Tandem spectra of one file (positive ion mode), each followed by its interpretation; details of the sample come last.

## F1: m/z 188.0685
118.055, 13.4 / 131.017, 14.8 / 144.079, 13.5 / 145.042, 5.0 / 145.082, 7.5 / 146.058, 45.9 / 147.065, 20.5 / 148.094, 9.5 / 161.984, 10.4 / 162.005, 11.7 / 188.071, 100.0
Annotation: Neutral losses: C2H2O to 146.058, CO2 to 144.079. Eluted at 1.1 min.

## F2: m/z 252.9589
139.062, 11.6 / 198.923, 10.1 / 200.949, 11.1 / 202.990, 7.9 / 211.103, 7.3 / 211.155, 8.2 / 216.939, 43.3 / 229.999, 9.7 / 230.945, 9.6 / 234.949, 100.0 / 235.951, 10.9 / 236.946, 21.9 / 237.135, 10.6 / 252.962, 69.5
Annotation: Likely inorganic or metal-containing ion. A better scan would help confirm this. Confidence 0.76. Eluted at 1.3 min.

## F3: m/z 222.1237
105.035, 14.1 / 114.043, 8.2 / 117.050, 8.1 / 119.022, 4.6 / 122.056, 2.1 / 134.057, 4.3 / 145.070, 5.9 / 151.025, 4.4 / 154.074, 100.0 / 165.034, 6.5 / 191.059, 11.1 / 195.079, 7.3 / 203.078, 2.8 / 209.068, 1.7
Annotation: Tentative composition C11H16N3O2+. This ion alone may not settle the call. Confidence 0.51. Eluted at 1.0 min.
Fragment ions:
105.035 C7H5O+

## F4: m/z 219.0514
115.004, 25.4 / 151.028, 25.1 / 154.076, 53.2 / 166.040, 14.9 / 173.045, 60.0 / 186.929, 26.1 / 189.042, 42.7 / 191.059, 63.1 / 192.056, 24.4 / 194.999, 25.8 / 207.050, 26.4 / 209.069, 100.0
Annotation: Neutral losses: CH2O to 189.042, CH2O2 to 173.045. Eluted at 1.1 min.

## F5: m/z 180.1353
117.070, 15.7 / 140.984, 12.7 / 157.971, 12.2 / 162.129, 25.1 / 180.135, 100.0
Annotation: Tentative composition C9H19NNaO+. This ion alone may not settle the call. Eluted at 1.3 min.

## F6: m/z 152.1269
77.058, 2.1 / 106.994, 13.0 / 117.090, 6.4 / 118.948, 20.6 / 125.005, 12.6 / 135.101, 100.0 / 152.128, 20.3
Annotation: Likely formula C6H14O3 ([M+NH4]+, ion C6H18NO3+). A better scan would help confirm this. Confidence 0.92. Eluted at 1.1 min.
Chance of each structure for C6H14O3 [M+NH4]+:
1,1'-oxydi-2-propanol, CC(O)COCC(C)O, p=0.12
2-(2-Ethoxyethoxy)ethanol, CCOCCOCCO, p=0.09
not listed, p=0.79
Fragment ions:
117.090 C6H13O2+ (H2O + NH3 lost)
135.101 C6H15O3+ (NH3 lost)
152.128 C6H18NO3+ (precursor)

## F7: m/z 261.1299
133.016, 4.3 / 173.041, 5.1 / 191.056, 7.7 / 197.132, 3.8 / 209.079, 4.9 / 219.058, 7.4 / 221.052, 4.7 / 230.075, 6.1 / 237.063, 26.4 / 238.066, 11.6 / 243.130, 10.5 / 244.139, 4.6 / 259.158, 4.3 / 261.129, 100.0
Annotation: Tentative composition C10H22NaO6+. This ion alone may not settle the call. Eluted at 1.0 min.

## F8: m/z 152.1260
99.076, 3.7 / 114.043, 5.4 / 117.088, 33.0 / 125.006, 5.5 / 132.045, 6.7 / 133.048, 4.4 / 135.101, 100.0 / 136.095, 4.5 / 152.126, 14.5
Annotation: Likely formula C6H14O3 ([M+NH4]+, ion C6H18NO3+). Confidence 0.79. Eluted at 1.1 min.
Chance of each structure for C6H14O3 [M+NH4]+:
1,1'-oxydi-2-propanol, CC(O)COCC(C)O, p=0.17
poly(propylene glycol) macromolecule, CC(O)COC(C)CO, p=0.12
3-(3-hydroxypropoxy)propan-1-ol, OCCCOCCCO, p=0.07
not listed, p=0.64
Fragment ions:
135.101 C6H15O3+ (NH3 lost)
152.126 C6H18NO3+ (precursor)

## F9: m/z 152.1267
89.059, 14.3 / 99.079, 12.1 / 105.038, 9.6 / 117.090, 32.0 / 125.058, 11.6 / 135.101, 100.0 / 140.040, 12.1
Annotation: Likely 2-(2-Ethoxyethoxy)ethanol, CCOCCOCCO (C6H14O3, [M+NH4]+). Confidence 0.74. Eluted at 1.2 min.
Chance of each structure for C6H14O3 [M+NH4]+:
2-(2-Ethoxyethoxy)ethanol, CCOCCOCCO, p=0.74
not listed, p=0.26
Fragment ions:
89.059 C4H9O2+ (C2H9NO lost)
99.079 C6H11O+ (2 H2O + NH3 lost)
117.090 C6H13O2+ (H2O + NH3 lost)
135.101 C6H15O3+ (NH3 lost)

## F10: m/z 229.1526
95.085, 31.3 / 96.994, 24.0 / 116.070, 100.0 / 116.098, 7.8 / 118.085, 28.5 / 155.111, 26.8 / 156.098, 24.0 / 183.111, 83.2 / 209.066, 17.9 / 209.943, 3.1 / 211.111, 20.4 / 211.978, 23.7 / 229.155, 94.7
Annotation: Likely formula C11H20N2O3 ([M+H]+, ion C11H21N2O3+). A better scan would help confirm this. Confidence 0.84. Eluted at 1.2 min.
Fragment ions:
95.085 C7H11+
96.994 C4HO3+
116.070 C5H10NO2+
118.085 C5H12NO2+
183.111 C9H15N2O2+ (C2H6O lost)
229.155 C11H21N2O3+ (precursor)

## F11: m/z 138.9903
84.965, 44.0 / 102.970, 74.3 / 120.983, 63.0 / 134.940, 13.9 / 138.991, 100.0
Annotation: Likely inorganic or metal-containing ion. Confidence 0.80. Eluted at 1.3 min.

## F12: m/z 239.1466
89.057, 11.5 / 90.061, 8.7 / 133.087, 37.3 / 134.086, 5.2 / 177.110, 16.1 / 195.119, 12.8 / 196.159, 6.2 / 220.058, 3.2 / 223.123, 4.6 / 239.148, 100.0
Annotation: Likely pentaethylene glycol, OCCOCCOCCOCCOCCO (C10H22O6, [M+H]+). Likely class: Organooxygen compounds. A better scan would help confirm this. Confidence 0.77. Eluted at 1.5 min.
Chance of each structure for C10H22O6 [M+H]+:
pentaethylene glycol, OCCOCCOCCOCCOCCO, p=0.77
not listed, p=0.23
Fragment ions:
133.087 C6H13O3+ from *CCOCCOCCO
177.110 C8H17O4+ from *CCOCCOCCOCCO
239.148 C10H23O6+ (precursor)

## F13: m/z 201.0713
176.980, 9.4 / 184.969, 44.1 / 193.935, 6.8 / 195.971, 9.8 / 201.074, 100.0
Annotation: Likely inorganic or metal-containing ion. A better scan would help confirm this. Confidence 0.69. Eluted at 1.2 min.

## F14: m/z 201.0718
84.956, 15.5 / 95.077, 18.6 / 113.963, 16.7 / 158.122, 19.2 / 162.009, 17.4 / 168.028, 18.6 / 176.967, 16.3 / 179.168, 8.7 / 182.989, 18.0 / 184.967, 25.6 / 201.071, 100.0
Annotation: Likely inorganic or metal-containing ion. A better scan would help confirm this. Confidence 0.70. Eluted at 1.2 min.

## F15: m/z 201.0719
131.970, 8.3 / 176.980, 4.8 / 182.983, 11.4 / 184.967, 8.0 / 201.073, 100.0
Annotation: Likely inorganic or metal-containing ion. A better scan would help confirm this. Confidence 0.77. Eluted at 1.2 min.

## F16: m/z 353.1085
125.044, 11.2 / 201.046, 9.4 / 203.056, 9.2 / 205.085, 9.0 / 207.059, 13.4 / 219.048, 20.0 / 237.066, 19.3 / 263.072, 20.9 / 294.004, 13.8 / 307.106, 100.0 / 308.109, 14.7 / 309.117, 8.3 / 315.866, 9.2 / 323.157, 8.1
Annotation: Formula candidates: C17H22ClN2O2S+ 0.39. Eluted at 1.4 min.

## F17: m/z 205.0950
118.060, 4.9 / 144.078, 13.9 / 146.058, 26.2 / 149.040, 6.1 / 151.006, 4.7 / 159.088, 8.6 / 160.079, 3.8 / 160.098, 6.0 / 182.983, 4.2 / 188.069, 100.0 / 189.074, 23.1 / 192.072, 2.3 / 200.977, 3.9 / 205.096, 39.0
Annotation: [M+H]+ of C11H12N2O2; best candidate, uncertain: Tryptophan, NC(Cc1c[nH]c2ccccc12)C(=O)O. A better scan would help confirm this. Confidence 0.58. Eluted at 1.1 min.
Chance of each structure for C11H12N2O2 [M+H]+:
Tryptophan, NC(Cc1c[nH]c2ccccc12)C(=O)O, p=0.58
not listed, p=0.42
Fragment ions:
188.069 C11H10NO2+ (NH3 lost)
205.096 C11H13N2O2+ (precursor)

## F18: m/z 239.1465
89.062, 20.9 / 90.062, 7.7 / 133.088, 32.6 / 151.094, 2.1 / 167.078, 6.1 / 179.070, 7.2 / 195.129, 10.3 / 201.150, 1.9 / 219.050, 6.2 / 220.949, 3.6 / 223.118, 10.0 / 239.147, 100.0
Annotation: The ion is C10H23O6+. A better scan would help confirm this. Eluted at 1.4 min.

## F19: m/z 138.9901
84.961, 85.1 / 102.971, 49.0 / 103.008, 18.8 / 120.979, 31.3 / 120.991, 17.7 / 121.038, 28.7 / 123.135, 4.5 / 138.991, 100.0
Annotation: Likely inorganic or metal-containing ion. Confidence 0.80. Eluted at 1.2 min.

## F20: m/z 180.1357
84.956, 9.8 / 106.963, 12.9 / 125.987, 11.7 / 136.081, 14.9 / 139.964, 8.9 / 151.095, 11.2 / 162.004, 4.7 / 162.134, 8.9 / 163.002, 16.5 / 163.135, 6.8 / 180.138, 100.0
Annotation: Tentative composition C9H19NNaO+. This ion alone may not settle the call. Eluted at 1.3 min.

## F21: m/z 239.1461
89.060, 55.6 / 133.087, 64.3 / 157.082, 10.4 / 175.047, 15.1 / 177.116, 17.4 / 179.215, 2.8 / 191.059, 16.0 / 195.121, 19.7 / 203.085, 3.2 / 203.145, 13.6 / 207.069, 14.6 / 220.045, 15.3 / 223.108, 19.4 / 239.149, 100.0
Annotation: Likely pentaethylene glycol, OCCOCCOCCOCCOCCO (C10H22O6, [M+H]+). A better scan would help confirm this. Confidence 0.80. Eluted at 1.4 min.
Chance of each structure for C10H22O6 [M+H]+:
pentaethylene glycol, OCCOCCOCCOCCOCCO, p=0.80
not listed, p=0.20
Fragment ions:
89.060 C4H9O2+ from *CCOCCO
133.087 C6H13O3+ from *CCOCCOCCO
195.121 C8H19O5+ (C2H4O lost)
239.149 C10H23O6+ (precursor)

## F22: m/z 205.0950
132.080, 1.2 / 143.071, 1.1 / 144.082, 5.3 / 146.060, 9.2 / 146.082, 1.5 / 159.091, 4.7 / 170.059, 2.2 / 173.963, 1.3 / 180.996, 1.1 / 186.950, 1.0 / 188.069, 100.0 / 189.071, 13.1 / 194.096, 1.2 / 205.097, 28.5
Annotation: Likely Tryptophan, NC(Cc1c[nH]c2ccccc12)C(=O)O (C11H12N2O2, [M+H]+). Likely class: Indoles and derivatives. Confidence 0.82. Eluted at 1.1 min.
Chance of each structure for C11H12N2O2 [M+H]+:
Tryptophan, NC(Cc1c[nH]c2ccccc12)C(=O)O, p=0.82
not listed, p=0.18
Fragment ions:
144.082 C10H10N+ (CH3NO2 lost)
146.060 C9H8NO+ (C2H5NO lost)
159.091 C10H11N2+ tryptophan immonium
188.069 C11H10NO2+ (NH3 lost)
205.097 C11H13N2O2+ (precursor)

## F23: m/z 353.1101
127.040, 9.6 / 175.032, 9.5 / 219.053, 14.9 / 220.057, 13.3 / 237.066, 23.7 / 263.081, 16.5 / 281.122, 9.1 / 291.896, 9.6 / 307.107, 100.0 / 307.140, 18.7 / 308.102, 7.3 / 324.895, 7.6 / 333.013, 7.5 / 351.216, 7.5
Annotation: Tentative composition C19H17N2O5+. A better scan would help confirm this. Confidence 0.78. Eluted at 1.3 min.
Fragment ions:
127.040 C6H7O3+
237.066 C14H9N2O2+
263.081 C16H11N2O2+ (C3H6O3 lost)
307.107 C18H15N2O3+ (CH2O2 lost)

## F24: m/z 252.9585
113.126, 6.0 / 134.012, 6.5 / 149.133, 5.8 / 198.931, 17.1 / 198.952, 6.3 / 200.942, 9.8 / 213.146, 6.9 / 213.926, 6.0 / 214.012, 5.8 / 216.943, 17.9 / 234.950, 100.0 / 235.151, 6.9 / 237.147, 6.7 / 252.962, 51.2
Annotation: Likely inorganic or metal-containing ion. Confidence 0.80. Eluted at 1.4 min.

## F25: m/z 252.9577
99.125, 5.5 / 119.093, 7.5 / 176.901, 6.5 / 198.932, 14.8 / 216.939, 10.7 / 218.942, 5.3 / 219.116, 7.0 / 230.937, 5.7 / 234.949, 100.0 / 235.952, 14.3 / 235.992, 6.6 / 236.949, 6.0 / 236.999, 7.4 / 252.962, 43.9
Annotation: Likely inorganic or metal-containing ion. Confidence 0.80. Eluted at 1.2 min.

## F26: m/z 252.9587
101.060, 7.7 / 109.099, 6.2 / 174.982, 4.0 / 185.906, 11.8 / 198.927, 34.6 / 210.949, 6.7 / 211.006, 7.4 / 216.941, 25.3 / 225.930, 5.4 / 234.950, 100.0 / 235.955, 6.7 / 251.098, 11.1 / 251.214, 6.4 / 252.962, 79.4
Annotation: Likely inorganic or metal-containing ion. Confidence 0.80. Eluted at 1.2 min.

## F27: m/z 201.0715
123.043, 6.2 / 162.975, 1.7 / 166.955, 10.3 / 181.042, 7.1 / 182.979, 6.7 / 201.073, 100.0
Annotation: Likely inorganic or metal-containing ion. A better scan would help confirm this. Confidence 0.60. Eluted at 1.2 min.

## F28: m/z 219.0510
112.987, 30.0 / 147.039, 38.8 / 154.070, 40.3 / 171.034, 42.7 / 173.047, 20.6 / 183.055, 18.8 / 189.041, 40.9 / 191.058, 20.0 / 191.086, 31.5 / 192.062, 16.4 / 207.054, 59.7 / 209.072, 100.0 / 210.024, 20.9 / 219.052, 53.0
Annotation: Neutral losses: CH2O to 189.041, CH2O2 to 173.047. Eluted at 1.1 min.

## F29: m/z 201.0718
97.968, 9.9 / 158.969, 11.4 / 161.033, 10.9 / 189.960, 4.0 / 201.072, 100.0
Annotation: Likely inorganic or metal-containing ion. A better scan would help confirm this. Confidence 0.60. Eluted at 1.1 min.

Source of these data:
Species: Homo sapiens
Acquired on: maXis
Clinical group: healthy
Material: facial skin swab
Extract: ethanol-water 1:1
Method: C18 reverse phase, ESI positive, maXis
Study: Shiseido skin samples
